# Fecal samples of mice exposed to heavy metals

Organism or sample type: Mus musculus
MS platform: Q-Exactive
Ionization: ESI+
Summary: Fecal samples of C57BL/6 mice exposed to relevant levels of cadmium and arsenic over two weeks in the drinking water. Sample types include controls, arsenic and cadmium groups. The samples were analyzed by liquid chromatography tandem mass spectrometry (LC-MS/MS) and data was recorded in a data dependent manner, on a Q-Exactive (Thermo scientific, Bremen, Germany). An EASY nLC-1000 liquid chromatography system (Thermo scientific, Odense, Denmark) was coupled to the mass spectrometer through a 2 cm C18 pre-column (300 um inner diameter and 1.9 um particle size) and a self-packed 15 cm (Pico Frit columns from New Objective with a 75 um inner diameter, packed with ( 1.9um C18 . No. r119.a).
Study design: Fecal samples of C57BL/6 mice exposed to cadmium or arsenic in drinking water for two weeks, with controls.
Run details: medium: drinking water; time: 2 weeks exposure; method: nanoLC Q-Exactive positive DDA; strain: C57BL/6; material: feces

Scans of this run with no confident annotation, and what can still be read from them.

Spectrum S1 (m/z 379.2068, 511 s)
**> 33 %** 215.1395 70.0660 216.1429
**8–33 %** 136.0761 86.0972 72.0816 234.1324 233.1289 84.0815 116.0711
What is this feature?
Fragments with one fitting formula: 116.0711 C5H10NO2+, 86.0972 C5H12N+, 84.0815 C5H10N+, 72.0816 C4H10N+, 70.0660 C4H8N+. Often a marker: 86.0972 (leucine or isoleucine immonium), 70.0660 (proline immonium); isomers are possible. Ranked ion formulas (unconfirmed): C20H31N2O3S+ (83% of fragment height).

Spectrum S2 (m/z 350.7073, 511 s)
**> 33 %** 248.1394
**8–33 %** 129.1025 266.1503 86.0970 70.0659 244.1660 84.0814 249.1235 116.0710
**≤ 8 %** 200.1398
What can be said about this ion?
Fragments with one fitting formula: 116.0710 C5H10NO2+, 86.0970 C5H12N+, 84.0814 C5H10N+, 70.0659 C4H8N+. Often a marker: 86.0970 (leucine or isoleucine immonium), 70.0659 (proline immonium); isomers are possible.

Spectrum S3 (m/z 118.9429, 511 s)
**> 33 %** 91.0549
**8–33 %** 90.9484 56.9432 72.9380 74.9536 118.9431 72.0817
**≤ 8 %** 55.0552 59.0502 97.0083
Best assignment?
Likely iron adduct ion: FeCH3O3+. (p = 0.97)

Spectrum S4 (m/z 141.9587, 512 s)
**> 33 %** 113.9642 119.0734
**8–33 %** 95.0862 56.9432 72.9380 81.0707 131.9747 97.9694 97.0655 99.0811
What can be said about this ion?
Likely iron adduct ion: FeC3H4NO2+. (p = 0.97)

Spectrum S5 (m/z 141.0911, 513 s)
**> 33 %** 95.0861 [C7H11+] 113.9642 81.0706 [C6H9+] 67.0551 [C5H7+] 123.0809 [C8H11O+]
**8–33 %** 99.0811 [C6H11O+] 141.0914 [precursor] 95.0498 [C6H7O+] 56.9432 119.0734
Best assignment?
C8H13O2+; most likely C8H12O2 as [M+H]+. No structure assigned. (p = 0.86)

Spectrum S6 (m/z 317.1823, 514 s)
**> 33 %** 85.0403 [C3H5N2O+]
**8–33 %** 173.1176 [C9H17O3+] 155.1069 [C9H15O2+]
**≤ 8 %** 109.1017 [C8H13+] 84.0815 70.0660 86.0970
Best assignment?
Best ion formula, uncertain: C13H25N4O5+. This spectrum alone may not be enough to confirm it. (p = 0.63)

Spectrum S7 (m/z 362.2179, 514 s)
**> 33 %** 362.2174 [precursor] 86.0971 [C5H12N+] 239.1283 165.0914 [C10H13O2+] 70.0660 [C4H8N+]
**8–33 %** 85.0292 [C4H5O2+] 84.0815 [C5H10N+] 201.1123 [C10H17O4+] 183.1020 [C10H15O3+] 72.0816 [C4H10N+]
Which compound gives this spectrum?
Probably CAR 10:1;O3, C17H31NO7, as [M+H]+. (p = 0.86)

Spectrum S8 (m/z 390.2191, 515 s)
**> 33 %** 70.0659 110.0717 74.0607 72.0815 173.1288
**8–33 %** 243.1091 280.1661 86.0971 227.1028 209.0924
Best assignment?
Fragments with one fitting formula: 110.0717 C5H8N3+, 86.0971 C5H12N+, 74.0607 C3H8NO+, 72.0815 C4H10N+, 70.0659 C4H8N+. Often a marker: 110.0717 (histidine immonium), 86.0971 (leucine or isoleucine immonium), 70.0659 (proline immonium); isomers are possible.

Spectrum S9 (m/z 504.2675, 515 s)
**> 33 %** 201.1238 [C9H17N2O3+] 86.0971 [C5H12N+] 132.1022 [C6H14NO2+] 183.1133 [C9H15N2O2+] 117.0663 [C4H9N2O2+] 211.1082 [C10H15N2O3+] 173.1289 [C8H17N2O2+] 143.1182 [C7H15N2O+] 72.0816 [C4H10N+] 145.0611 [C5H9N2O3+]
Best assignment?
Best ion formula, uncertain: C21H38N5O9+. (p = 0.62).
Ranked candidates for C21H37N5O9 [M+H]+: CC(C)CC(NC(=O)C(N)C(C)C)C(=O)NC(CO)C(=O)NC(CCC(=O)O)C(=O)NCC(=O)O 9%; CC(C)CC(NC(=O)CNC(=O)C(CO)NC(=O)C(NC(=O)C(N)CCC(=O)O)C(C)C)C(=O)O (in silico) 4%; CC(C)C(NC(=O)CNC(=O)C(NC(=O)C(NC(=O)C(N)CCC(=O)O)C(C)O)C(C)C)C(=O)O 3%; other 84%

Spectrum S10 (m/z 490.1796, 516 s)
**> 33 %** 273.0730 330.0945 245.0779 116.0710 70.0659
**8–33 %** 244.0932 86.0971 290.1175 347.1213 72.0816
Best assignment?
Fragments with one fitting formula: 116.0710 C5H10NO2+, 86.0971 C5H12N+, 72.0816 C4H10N+, 70.0659 C4H8N+. Often a marker: 86.0971 (leucine or isoleucine immonium), 70.0659 (proline immonium); isomers are possible.

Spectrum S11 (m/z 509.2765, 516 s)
**> 33 %** 229.2026 [C11H25N4O+] 509.2780 [precursor] 201.0697 116.0710 [C5H10NO2+] 214.1918 [C11H24N3O+] 169.1339 [C9H17N2O+] 136.0760 [C8H10NO+] 195.0657 [C10H11O4+] 98.0970 [C6H12N+] 155.1182 [C8H15N2O+]
What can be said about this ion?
C28H37N4O5+; most likely C28H36N4O5 as [M+H]+. No structure assigned. This scan alone may not settle the call. (p = 0.89)

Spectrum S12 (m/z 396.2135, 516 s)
**> 33 %** 187.1445 [C9H19N2O2+]
**8–33 %** 86.0971 [C5H12N+] 215.1395 [C10H19N2O3+]
**≤ 8 %** 101.0715 [C4H9N2O+] 182.0818 [C9H12NO3+] 319.1332 136.0760 [C8H10NO+] 70.0660 [C4H8N+] 143.1183 396.2143 [precursor]
What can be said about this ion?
C19H30N3O6+; most likely C19H29N3O6 as [M+H]+. No structure assigned. Likely class: Polypeptides. (p = 0.99).
Ranked candidates for C19H29N3O6 [M+H]+: Thr-Leu-Tyr, CC(C)CC(NC(=O)C(N)C(C)O)C(=O)NC(Cc1ccc(O)cc1)C(=O)O 27%; Thr-Ile-Tyr, CCC(C)C(NC(=O)C(N)C(C)O)C(=O)NC(Cc1ccc(O)cc1)C(=O)O 11%; other 62%

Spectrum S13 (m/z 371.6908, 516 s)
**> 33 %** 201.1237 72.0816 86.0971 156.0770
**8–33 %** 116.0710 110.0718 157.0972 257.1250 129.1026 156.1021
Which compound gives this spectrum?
Likely siloxane background ion. This scan alone may not settle the call. (p = 0.91)

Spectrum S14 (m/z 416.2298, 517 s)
**> 33 %** 110.0717 [C5H8N3+] 223.1554 [C11H19N4O+] 86.0970 [C5H12N+] 251.1505 [C12H19N4O2+]
**8–33 %** 132.1022 [C6H14NO2+] 171.1131 [C8H15N2O2+] 138.0664 [C6H8N3O+] 189.1237 [C8H17N2O3+] 70.0659 [C4H8N+] 72.0816 [C4H10N+]
Identity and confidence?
Tentatively CCC(C)C(NC(=O)C(N)Cc1cnc[nH]1)C(=O)NC(Cc1ccccc1)C(=O)O or a related isomer (C21H29N5O4, [M+H]+). Likely class: Polypeptides. (p = 0.52).
Ranked candidates for C21H29N5O4 [M+H]+: CCC(C)C(NC(=O)C(N)Cc1cnc[nH]1)C(=O)NC(Cc1ccccc1)C(=O)O 30%; CC(C)CC(NC(=O)C(N)Cc1cnc[nH]1)C(=O)NC(Cc1ccccc1)C(=O)O 6%; other 64%

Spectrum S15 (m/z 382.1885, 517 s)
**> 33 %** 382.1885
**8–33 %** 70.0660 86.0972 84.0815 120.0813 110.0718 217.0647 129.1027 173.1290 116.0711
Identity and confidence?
Fragments with one fitting formula: 120.0813 C8H10N+, 116.0711 C5H10NO2+, 110.0718 C5H8N3+, 86.0972 C5H12N+, 84.0815 C5H10N+, 70.0660 C4H8N+. Often a marker: 120.0813 (phenylalanine immonium), 110.0718 (histidine immonium), 86.0972 (leucine or isoleucine immonium); isomers are possible. Ranked ion formulas (unconfirmed): C20H24N5O3+ (100% of fragment height).

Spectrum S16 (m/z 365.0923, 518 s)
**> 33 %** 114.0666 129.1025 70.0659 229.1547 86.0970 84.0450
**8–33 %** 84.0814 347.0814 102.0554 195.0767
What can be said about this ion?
Ranked ion formulas (unconfirmed): C15H17N4O5S+ (77% of fragment height). If right, neutral C15H16N4O5S, [M+H]+. If C15H17N4O5S+: fragments: 347.0814 C15H15N4O4S+, 195.0767 C9H11N2O3+, 114.0666 C4H8N3O+, 102.0554 C4H8NO2+, 86.0970 C5H12N+, 84.0814 C5H10N+, 84.0450 C4H6NO+, 70.0659 C4H8N+.

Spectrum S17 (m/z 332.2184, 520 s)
**> 33 %** 269.0814 86.0971 [C5H12N+] 173.1289 [C8H17N2O2+] 286.1081 72.0816 [C4H10N+] 187.1446 [C9H19N2O2+] 201.1239 [C9H17N2O3+] 233.1499 [C10H21N2O4+]
**8–33 %** 219.1344 [C9H19N2O4+] 215.1396 [C10H19N2O3+]
What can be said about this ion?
The ion is C15H30N3O5+. This scan alone may not settle the call. (p = 0.98)

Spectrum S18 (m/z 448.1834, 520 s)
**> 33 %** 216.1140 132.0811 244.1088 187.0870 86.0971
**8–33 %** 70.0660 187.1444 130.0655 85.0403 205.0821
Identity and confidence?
Fragments with one fitting formula: 132.0811 C9H10N+, 130.0655 C9H8N+, 86.0971 C5H12N+, 85.0403 C3H5N2O+, 70.0660 C4H8N+. Often a marker: 130.0655 (indole methylene), 86.0971 (leucine or isoleucine immonium), 70.0660 (proline immonium); isomers are possible. Ranked ion formulas (unconfirmed): C20H26N5O7+ (97% of fragment height).

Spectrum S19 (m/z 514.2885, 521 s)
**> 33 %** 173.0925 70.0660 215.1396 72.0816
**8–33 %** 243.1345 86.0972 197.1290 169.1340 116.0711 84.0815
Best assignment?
Fragments with one fitting formula: 173.0925 C7H13N2O3+, 116.0711 C5H10NO2+, 86.0972 C5H12N+, 84.0815 C5H10N+, 72.0816 C4H10N+, 70.0660 C4H8N+. Often a marker: 86.0972 (leucine or isoleucine immonium), 70.0660 (proline immonium); isomers are possible. Ranked ion formulas (unconfirmed): C23H40N5O8+ (100% of fragment height).

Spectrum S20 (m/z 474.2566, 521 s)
**> 33 %** 86.0971 [C5H12N+] 244.0930 [C9H14N3O5+] 216.0983 [C8H14N3O4+]
**8–33 %** 226.0826 [C9H12N3O4+] 72.0816 [C4H10N+] 228.1345 [C10H18N3O3+] 231.1705 [C11H23N2O3+] 357.1771 [C15H25N4O6+] 200.1399 [C9H18N3O2+] 70.0659 [C4H8N+]
What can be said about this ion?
C20H36N5O8+; most likely C20H35N5O8 as [M+H]+. No structure assigned. This scan alone may not settle the call. (p = 0.87)

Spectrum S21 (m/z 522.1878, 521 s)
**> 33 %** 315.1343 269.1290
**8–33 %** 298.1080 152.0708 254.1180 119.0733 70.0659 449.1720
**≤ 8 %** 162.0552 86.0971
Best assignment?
Fragments with one fitting formula: 86.0971 C5H12N+, 70.0659 C4H8N+.

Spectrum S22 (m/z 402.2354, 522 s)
**> 33 %** 207.0532 [C8H7N4O3+] 86.0971 [C5H12N+] 162.0553 [C9H8NO2+] 198.0767 [C9H12NO4+] 129.1027 [C6H13N2O+] 104.0534 116.0711 [C5H10NO2+] 161.0475 181.0500 [C9H9O4+] 72.0816 [C4H10N+]
Identity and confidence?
Best ion formula, uncertain: C17H32N5O6+. (p = 0.59)

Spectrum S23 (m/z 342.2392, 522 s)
**> 33 %** 86.0971 [C5H12N+] 116.0710 [C5H10NO2+] 199.1810 [C11H23N2O+]
**8–33 %** 70.0660 [C4H8N+] 229.1551 [C11H21N2O3+] 114.0667 [C4H8N3O+] 227.1758 [C12H23N2O2+] 84.0815 [C5H10N+] 249.0873 72.0816 [C4H10N+]
Best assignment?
Tentatively Ile-Ile-Pro, CCC(C)C(N)C(=O)NC(C(=O)N1CCCC1C(=O)O)C(C)CC or a related isomer (C17H31N3O4, [M+H]+). Likely class: Carboxylic acids and derivatives. (p = 0.52).
Ranked candidates for C17H31N3O4 [M+H]+: Ile-Ile-Pro, CCC(C)C(N)C(=O)NC(C(=O)N1CCCC1C(=O)O)C(C)CC 22%; Ile-Leu-Pro, CCC(C)C(N)C(=O)NC(CC(C)C)C(=O)N1CCCC1C(=O)O 8%; Leu-Ile-Pro, CCC(C)C(NC(=O)C(N)CC(C)C)C(=O)N1CCCC1C(=O)O 5%; Leu-Leu-Pro, CC(C)CC(N)C(=O)NC(CC(C)C)C(=O)N1CCCC1C(=O)O 5%; other 60%

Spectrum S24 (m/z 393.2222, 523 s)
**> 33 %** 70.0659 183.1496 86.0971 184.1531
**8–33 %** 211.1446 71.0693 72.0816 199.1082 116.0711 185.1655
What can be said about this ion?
Fragments with one fitting formula: 116.0711 C5H10NO2+, 86.0971 C5H12N+, 72.0816 C4H10N+, 70.0659 C4H8N+. Often a marker: 86.0971 (leucine or isoleucine immonium), 70.0659 (proline immonium); isomers are possible. Ranked ion formulas (unconfirmed): C21H33N2O3S+ (78% of fragment height).

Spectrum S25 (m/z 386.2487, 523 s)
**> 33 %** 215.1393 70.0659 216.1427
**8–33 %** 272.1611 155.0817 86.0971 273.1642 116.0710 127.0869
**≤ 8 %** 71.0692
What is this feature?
C18H33N4O5+; most likely C18H32N4O5 as [M+H]+. No structure assigned. The selected precursor is its M+1 isotope peak. (p = 0.93)

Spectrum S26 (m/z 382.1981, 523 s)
**> 33 %** 173.1289 [C8H17N2O2+] 223.1082 [C11H15N2O3+] 86.0972 [C5H12N+]
**8–33 %** 70.0660 [C4H8N+] 382.1932 84.0815 [C5H10N+] 136.0761 [C8H10NO+] 110.0718 [C5H8N3+] 182.0817 [C9H12NO3+] 72.0817 [C4H10N+]
What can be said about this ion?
C18H28N3O6+; most likely C18H27N3O6 as [M+H]+. No structure assigned. Likely class: Polypeptides. (p = 0.96).
Ranked candidates for C18H27N3O6 [M+H]+: Ser-Leu-Tyr, CC(C)CC(NC(=O)C(N)CO)C(=O)NC(Cc1ccc(O)cc1)C(=O)O 30%; Ser-Ile-Tyr, CCC(C)C(NC(=O)C(N)CO)C(=O)NC(Cc1ccc(O)cc1)C(=O)O 12%; other 58%

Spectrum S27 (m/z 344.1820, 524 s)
**> 33 %** 116.0710 [C5H10NO2+] 201.1238 [C9H17N2O3+]
**8–33 %** 70.0660 [C4H8N+] 86.0971 [C5H12N+] 72.0816 [C4H10N+]
**≤ 8 %** 84.0815 [C5H10N+] 169.0764 [C11H9N2+] 183.1134 [C9H15N2O2+] 129.1026 130.0866
Identity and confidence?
Tentatively Asp-Ile-Pro, CCC(C)C(NC(=O)C(N)CC(=O)O)C(=O)N1CCCC1C(=O)O or a related isomer (C15H25N3O6, [M+H]+). (p = 0.57).
Ranked candidates for C15H25N3O6 [M+H]+: Asp-Ile-Pro, CCC(C)C(NC(=O)C(N)CC(=O)O)C(=O)N1CCCC1C(=O)O 57%; Asp-Leu-Pro, CC(C)CC(NC(=O)C(N)CC(=O)O)C(=O)N1CCCC1C(=O)O 5%; other 38%

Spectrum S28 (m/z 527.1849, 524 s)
**> 33 %** 268.0786 147.0588 [C5H11N2OS+]
**8–33 %** 231.0436 149.0745 [C5H13N2OS+] 380.1317 [C14H26N3O5S2+] 70.0659 [C4H8N+] 229.1549 [C11H21N2O3+] 293.0992 151.9836 251.0520
Best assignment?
C19H35N4O9S2+; most likely C19H34N4O9S2 as [M+H]+. No structure assigned. (p = 0.78).
Ranked candidates for C19H34N4O9S2 [M+H]+: CC(C)(CO)C(O)C(=O)NCCC(=O)NCCSSCC(NC(=O)CCC(N)C(=O)O)C(=O)O (in silico) 13%; other 87%

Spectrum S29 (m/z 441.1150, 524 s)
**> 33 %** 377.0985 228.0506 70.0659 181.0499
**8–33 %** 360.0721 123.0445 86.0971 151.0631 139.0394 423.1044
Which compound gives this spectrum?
Precursor loses H2O to 423.1044. Ranked ion formulas (unconfirmed): C18H21N2O11+ (100% of fragment height). If right, neutral C18H20N2O11, [M+H]+. If C18H21N2O11+: main product ions: 423.1044 C18H19N2O10+, 377.0985 C17H17N2O8+, 360.0721 C17H14NO8+, 228.0506 C9H10NO6+, 181.0499 C9H9O4+, 139.0394 C7H7O3+, 123.0445 C7H7O2+, 86.0971 C5H12N+, 70.0659 C4H8N+.

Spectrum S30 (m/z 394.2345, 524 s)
**> 33 %** 70.0659 [C4H8N+] 86.0971 [C5H12N+] 185.1653 [C10H21N2O+]
**8–33 %** 110.0717 [C5H8N3+] 136.0760 [C8H10NO+] 88.0399 [C3H6NO2+] 72.0815 [C4H10N+] 229.1550 [C11H21N2O3+]
**≤ 8 %** 166.0615 [C7H8N3O2+] 145.0610 [C5H9N2O3+]
Which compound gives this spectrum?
Tentatively Val-Ile-Tyr, CCC(C)C(NC(=O)C(N)C(C)C)C(=O)NC(Cc1ccc(O)cc1)C(=O)O or a related isomer (C20H31N3O5, [M+H]+). (p = 0.50)

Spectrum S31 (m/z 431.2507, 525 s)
**> 33 %** 86.0971 [C5H12N+] 72.0816 [C4H10N+] 70.0660 [C4H8N+]
**8–33 %** 84.0816 [C5H10N+] 129.1027 [C6H13N2O+] 201.0876 [C8H13N2O4+] 201.1239 [C9H17N2O3+] 116.0711 [C5H10NO2+] 114.0668 [C4H8N3O+] 199.1813 [C11H23N2O+]
Annotation?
Tentatively CCC(C)C(N)C(=O)NC(C)C(=O)NC(C(=O)NC(CCC(=O)O)C(=O)O)C(C)C or a related isomer (C19H34N4O7, [M+H]+). (p = 0.51)

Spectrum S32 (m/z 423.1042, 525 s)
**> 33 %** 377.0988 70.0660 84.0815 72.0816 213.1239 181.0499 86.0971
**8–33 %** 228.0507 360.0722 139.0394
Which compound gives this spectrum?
Precursor loses CH2O2 to 377.0988. Ranked ion formulas (unconfirmed): C18H19N2O10+ (96% of fragment height); C19H23N2O5S2+ (96% of fragment height). If right, neutral C18H18N2O10, [M+H]+. If C18H19N2O10+: fragment formulas: 377.0988 C17H17N2O8+, 360.0722 C17H14NO8+, 228.0507 C9H10NO6+, 181.0499 C9H9O4+, 139.0394 C7H7O3+, 86.0971 C5H12N+, 84.0815 C5H10N+, 72.0816 C4H10N+, 70.0660 C4H8N+.

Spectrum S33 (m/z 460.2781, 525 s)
**> 33 %** 86.0971 [C5H12N+]
**8–33 %** 129.1026 [C6H13N2O+] 200.1405 [C9H18N3O2+] 72.0816 [C4H10N+] 171.1132 [C8H15N2O2+] 143.1182 [C7H15N2O+] 70.0660 [C4H8N+] 228.1347 [C10H18N3O3+] 157.0975 [C7H13N2O2+] 329.1830 [C14H25N4O5+]
Best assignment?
C20H38N5O7+; most likely C20H37N5O7 as [M+H]+. No structure assigned. This scan alone may not settle the call. (p = 0.90)

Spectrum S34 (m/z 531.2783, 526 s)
**> 33 %** 86.0971 [C5H12N+] 215.1394 [C10H19N2O3+] 70.0659 [C4H8N+] 187.1082 [C8H15N2O3+]
**8–33 %** 72.0816 [C4H10N+] 216.1428 215.1058 [C10H11N6+] 187.0719 [C7H11N2O4+] 301.1151 [C11H17N4O6+] 110.0718 [C5H8N3+]
What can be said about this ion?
C22H39N6O9+; most likely C22H38N6O9 as [M+H]+. No structure assigned. This scan alone may not settle the call. (p = 0.77)
